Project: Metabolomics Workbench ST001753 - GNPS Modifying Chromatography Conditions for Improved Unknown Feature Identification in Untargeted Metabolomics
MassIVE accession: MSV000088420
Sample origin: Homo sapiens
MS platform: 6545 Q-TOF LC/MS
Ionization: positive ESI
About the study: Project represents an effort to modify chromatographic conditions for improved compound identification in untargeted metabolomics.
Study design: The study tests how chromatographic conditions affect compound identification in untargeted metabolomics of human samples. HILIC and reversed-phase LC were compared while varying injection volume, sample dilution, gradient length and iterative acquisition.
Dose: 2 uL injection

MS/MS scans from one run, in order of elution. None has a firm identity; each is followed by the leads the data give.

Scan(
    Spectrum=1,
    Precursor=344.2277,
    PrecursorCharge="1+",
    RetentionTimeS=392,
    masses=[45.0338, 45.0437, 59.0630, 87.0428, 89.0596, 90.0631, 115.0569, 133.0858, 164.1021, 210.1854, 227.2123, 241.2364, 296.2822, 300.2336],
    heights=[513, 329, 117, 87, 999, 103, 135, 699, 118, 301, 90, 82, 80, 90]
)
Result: Small ions: 133.0858 C6H13O3+, 89.0596 C4H9O2+, 45.0338 C2H5O+. Commonly read as 133.0858 (polyethylene glycol unit), 89.0596 (polyethylene glycol unit), though other structures fit. Formula: undetermined. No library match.

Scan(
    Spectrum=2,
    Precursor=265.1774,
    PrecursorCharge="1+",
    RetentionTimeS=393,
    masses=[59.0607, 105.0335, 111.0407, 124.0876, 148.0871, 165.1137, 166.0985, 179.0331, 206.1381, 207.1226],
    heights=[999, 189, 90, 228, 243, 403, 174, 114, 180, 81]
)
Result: Small ions: 165.1137 C8H13N4+, 148.0871 C8H10N3+, 59.0607 C2H7N2+. Formula: undetermined. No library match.

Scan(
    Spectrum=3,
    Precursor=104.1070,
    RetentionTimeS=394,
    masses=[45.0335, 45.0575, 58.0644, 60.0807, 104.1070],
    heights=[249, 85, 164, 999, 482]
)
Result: Likely Choline, C[N+](C)(C)CCO or a close isomer (C5H14NO, [M]+). Class: Organonitrogen compounds.
Assigned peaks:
- m/z 45.0335 C2H5O+
- m/z 58.0644 C3H8N+
- m/z 60.0807 C3H10N+
- m/z 104.1070 C5H14NO+ (precursor)
Possible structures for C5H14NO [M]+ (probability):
- 48% Choline, C[N+](C)(C)CCO
- 52% something else

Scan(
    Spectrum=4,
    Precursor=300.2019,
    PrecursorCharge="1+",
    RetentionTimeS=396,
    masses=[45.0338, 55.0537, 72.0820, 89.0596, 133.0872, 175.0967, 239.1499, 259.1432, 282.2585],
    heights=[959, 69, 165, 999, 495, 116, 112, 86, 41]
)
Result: Likely Hexaethylene glycol, OCCOCCOCCOCCOCCOCCO or a close isomer (C12H26O7, [M+NH4]+).
Assigned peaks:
- m/z 45.0338 C2H5O+
- m/z 55.0537 C4H7+
- m/z 89.0596 C4H9O2+
Possible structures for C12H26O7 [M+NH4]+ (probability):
- 44% Hexaethylene glycol, OCCOCCOCCOCCOCCOCCO
- 56% something else

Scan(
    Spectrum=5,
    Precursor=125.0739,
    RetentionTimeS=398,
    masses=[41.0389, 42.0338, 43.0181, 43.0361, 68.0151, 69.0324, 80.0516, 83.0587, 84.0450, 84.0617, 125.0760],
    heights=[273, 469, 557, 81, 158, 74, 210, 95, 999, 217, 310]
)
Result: Mass differences fit CH3NO to 80.0516. Formula: undetermined. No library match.

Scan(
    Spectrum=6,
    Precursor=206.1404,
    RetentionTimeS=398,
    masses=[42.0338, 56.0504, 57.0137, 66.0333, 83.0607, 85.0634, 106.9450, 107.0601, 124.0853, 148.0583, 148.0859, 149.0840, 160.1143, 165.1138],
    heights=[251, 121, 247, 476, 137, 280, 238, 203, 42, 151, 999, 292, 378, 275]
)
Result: Tentative composition C10H16N5+. This spectrum alone may not be enough to confirm it.
Assigned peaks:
- m/z 42.0338 C2H4N+
- m/z 56.0504 C3H6N+
- m/z 66.0333 C4H4N+
- m/z 83.0607 C4H7N2+
- m/z 107.0601 C6H7N2+
- m/z 148.0859 C8H10N3+
- m/z 165.1138 C8H13N4+

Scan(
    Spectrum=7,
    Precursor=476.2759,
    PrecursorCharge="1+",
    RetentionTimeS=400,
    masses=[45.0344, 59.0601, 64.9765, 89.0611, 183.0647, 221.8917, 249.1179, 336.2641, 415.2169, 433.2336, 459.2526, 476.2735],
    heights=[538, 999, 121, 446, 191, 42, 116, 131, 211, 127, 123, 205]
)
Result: Tentative composition C21H44NNaO7P+. This scan alone may not settle the call.

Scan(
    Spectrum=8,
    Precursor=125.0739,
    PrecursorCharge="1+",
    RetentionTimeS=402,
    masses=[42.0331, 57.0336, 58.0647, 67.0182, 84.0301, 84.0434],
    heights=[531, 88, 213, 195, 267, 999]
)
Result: Formula: undetermined. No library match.

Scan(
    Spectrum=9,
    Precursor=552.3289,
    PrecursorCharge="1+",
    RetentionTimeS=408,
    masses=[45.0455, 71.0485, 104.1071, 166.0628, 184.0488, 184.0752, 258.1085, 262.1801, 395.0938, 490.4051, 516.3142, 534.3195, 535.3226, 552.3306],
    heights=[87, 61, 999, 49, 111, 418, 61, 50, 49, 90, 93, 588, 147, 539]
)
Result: Tentatively the lipid LPC 18:2;O2 (C26H50NO9P, [M+H]+).
Assigned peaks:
- m/z 71.0485 C4H7O+
- m/z 104.1071 C5H14NO+
- m/z 166.0628 C5H13NO3P+
- m/z 184.0752 C12H10NO+
- m/z 262.1801 C16H24NO2+
- m/z 534.3195 C26H49NO8P+
- m/z 552.3306 C26H51NO9P+ (precursor)

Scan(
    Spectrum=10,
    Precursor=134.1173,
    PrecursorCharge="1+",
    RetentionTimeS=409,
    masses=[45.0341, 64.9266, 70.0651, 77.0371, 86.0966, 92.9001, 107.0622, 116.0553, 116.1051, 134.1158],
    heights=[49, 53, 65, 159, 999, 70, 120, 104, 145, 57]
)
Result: Ion C6H16NO2+, likely [M+H]+ of C6H15NO2; structure open. This scan alone may not settle the call.
Assigned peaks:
- m/z 45.0341 C2H5O+
- m/z 70.0651 C4H8N+
- m/z 86.0966 C5H12N+

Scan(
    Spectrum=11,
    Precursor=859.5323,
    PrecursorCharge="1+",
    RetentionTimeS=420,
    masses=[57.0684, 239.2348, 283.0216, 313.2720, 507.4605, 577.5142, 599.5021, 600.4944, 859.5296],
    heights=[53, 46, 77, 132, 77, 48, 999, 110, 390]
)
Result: Ion C45H80O13P+, likely [M+H]+ of C45H79O13P; structure open. Class: Glycerophospholipids.
Assigned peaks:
- m/z 283.0216 C8H12O9P+
- m/z 599.5021 C39H67O4+
- m/z 859.5296 C45H80O13P+ (precursor)

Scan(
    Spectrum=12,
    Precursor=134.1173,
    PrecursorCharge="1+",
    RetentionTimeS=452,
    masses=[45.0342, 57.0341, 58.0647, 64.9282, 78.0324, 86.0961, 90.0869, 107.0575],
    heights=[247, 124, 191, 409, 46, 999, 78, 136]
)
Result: Ion C6H16NO2+, likely [M+H]+ of C6H15NO2; structure open.
Assigned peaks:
- m/z 45.0342 C2H5O+
- m/z 57.0341 C3H5O+
- m/z 58.0647 C3H8N+
- m/z 86.0961 C5H12N+

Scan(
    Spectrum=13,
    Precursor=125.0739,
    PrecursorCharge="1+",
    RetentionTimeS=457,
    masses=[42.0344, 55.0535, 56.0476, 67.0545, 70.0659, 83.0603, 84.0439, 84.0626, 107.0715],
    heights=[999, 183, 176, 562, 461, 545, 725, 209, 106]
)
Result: Formula: undetermined. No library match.

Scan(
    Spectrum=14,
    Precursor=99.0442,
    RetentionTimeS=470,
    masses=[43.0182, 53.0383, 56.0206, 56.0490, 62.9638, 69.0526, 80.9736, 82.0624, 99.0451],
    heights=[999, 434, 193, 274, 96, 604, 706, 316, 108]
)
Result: Ion C5H7O2+, likely [M+H]+ of C5H6O2; structure open. Some main peaks are unassigned, so the spectrum may be mixed.

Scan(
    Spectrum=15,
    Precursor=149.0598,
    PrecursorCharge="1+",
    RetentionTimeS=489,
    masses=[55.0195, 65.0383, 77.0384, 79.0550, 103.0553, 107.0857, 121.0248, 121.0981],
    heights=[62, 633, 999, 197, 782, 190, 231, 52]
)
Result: Mass differences fit CH2O2 to 103.0553. Small ions: 77.0384 C6H5+, 65.0383 C5H5+. Formula: undetermined. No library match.

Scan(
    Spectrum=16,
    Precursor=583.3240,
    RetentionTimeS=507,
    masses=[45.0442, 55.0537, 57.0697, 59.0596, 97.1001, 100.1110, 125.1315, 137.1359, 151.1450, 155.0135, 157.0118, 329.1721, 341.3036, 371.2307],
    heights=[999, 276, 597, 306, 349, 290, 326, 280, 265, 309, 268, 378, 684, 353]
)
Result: Tentative composition C32H48NaO8+.

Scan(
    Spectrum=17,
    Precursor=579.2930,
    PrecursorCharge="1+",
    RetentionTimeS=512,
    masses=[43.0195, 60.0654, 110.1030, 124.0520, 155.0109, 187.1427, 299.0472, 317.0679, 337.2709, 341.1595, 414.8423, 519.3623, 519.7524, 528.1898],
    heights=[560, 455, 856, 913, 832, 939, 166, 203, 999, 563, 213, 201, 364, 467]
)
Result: Tentative composition C32H44NaO8+. This scan alone may not settle the call.

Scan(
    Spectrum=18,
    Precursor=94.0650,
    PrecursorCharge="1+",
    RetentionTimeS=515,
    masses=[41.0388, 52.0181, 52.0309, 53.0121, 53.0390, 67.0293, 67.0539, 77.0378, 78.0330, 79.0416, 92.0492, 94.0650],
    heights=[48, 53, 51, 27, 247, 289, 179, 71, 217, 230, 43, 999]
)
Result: The ion is C6H8N+. Class: Pyridines and derivatives.
Assigned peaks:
- m/z 41.0388 C3H5+
- m/z 52.0181 C3H2N+
- m/z 53.0390 C4H5+
- m/z 67.0539 C5H7+
- m/z 77.0378 C6H5+
- m/z 78.0330 C5H4N+
- m/z 79.0416 C5H5N+•
- m/z 94.0650 C6H8N+ (precursor)
Possible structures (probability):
- 44% N-Methylpyridinium, C[n+]1ccccc1 as [M]+
- 6% 2-Methylpyridine, Cc1ccccn1 as [M+H]+
- 50% something else

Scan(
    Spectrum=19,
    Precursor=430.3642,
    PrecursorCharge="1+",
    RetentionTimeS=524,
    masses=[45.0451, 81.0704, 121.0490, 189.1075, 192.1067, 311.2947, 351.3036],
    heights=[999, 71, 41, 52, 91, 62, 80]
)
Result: Small ions: 81.0704 C6H9+. Tentative formulas, best first: C23H48N3O4+, score 0.35. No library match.

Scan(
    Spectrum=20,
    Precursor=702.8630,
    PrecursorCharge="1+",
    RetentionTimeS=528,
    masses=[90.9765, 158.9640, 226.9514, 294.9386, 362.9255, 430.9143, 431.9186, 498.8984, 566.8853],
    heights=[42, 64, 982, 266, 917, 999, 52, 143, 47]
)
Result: Probably not a sample metabolite as such: salt cluster ion, C10H6O16F6Na9+.

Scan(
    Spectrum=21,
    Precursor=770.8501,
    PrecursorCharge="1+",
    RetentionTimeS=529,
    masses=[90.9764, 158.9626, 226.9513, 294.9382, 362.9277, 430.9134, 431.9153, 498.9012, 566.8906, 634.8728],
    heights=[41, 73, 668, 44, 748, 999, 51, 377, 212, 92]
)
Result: Probably not a sample metabolite as such: salt cluster ion, C11H7O18F6Na10+.

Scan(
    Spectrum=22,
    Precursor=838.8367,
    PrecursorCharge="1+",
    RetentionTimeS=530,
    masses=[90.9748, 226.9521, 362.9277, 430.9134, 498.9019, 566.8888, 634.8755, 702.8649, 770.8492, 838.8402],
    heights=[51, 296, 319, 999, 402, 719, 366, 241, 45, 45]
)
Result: Probably not a sample metabolite as such: salt cluster ion, C12H8O20F6Na11+.

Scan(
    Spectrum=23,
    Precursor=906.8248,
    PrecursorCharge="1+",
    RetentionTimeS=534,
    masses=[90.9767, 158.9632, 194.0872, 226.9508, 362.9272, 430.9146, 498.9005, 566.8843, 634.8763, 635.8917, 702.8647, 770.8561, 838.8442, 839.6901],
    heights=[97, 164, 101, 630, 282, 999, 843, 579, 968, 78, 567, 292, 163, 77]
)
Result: Probably not a sample metabolite as such: salt cluster ion, C13H13O26Na14+.

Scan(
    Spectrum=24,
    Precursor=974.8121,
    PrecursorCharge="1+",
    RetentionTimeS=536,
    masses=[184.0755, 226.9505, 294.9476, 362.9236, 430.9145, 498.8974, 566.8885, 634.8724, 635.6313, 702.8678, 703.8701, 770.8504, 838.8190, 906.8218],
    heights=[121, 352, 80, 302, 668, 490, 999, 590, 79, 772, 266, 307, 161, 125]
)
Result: Probably not a sample metabolite as such: salt cluster ion, C14H14O28Na15+.

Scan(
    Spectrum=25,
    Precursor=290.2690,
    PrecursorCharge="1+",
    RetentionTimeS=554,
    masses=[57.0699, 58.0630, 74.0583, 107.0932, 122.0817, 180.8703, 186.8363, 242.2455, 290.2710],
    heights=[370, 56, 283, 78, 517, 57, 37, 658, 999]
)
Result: Small ions: 122.0817 C4H12NO3+, 57.0699 C4H9+. Formula: undetermined. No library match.

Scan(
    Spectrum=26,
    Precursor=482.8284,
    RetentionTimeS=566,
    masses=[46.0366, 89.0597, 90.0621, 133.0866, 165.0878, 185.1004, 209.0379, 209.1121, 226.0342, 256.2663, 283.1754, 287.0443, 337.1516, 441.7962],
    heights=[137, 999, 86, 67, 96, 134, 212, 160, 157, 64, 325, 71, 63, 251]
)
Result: Reads as inorganic or metal-containing ion. This scan alone may not settle the call.

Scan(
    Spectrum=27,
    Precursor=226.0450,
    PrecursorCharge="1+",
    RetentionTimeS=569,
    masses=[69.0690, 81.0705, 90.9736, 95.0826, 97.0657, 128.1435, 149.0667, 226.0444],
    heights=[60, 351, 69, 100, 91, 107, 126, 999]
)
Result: Formula: undetermined. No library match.

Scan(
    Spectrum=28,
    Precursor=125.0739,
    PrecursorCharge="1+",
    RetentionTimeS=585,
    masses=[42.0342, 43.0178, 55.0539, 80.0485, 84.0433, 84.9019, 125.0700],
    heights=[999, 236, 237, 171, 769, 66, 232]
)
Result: Formula: undetermined. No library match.

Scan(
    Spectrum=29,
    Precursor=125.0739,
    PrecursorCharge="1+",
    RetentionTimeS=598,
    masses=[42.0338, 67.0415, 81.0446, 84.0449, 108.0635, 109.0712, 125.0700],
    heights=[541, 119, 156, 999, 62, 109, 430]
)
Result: Formula: undetermined. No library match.
